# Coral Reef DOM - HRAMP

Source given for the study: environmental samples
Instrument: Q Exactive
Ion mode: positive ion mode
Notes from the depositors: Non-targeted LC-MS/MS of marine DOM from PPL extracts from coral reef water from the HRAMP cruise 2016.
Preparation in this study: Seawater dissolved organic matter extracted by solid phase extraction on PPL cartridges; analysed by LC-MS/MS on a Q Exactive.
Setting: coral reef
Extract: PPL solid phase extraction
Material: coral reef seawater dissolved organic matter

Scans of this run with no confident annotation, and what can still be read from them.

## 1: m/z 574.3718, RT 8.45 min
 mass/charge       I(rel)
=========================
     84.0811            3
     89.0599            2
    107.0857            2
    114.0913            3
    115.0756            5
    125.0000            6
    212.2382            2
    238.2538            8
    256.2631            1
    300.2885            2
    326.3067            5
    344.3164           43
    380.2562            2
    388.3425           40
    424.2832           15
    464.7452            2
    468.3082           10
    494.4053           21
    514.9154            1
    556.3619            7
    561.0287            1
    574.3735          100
Small ions: 115.0756 C6H11O2+, 114.0913 C6H12NO+, 84.0811 C5H10N+. No formula scored well. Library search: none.

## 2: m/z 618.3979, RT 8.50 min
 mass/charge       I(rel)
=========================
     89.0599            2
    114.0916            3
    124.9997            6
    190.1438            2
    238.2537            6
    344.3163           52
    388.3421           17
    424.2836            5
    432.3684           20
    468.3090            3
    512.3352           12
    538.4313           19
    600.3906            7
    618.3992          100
Small ions: 114.0916 C6H12NO+. No formula scored well. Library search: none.

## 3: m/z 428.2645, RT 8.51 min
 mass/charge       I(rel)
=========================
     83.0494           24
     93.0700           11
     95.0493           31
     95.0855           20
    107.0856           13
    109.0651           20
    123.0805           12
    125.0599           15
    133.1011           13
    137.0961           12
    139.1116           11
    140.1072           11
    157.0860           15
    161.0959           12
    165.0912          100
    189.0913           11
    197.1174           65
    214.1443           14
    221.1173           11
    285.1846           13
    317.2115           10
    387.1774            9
Small ions: 157.0860 C8H13O3+, 140.1072 C8H14NO+, 139.1116 C9H15O+, 137.0961 C9H13O+, 133.1011 C10H13+, 125.0599 C7H9O2+, 123.0805 C8H11O+, 109.0651 C7H9O+, 107.0856 C8H11+, 95.0855 C7H11+, 95.0493 C6H7O+, 93.0700 C7H9+, 83.0494 C5H7O+. No formula scored well. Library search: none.
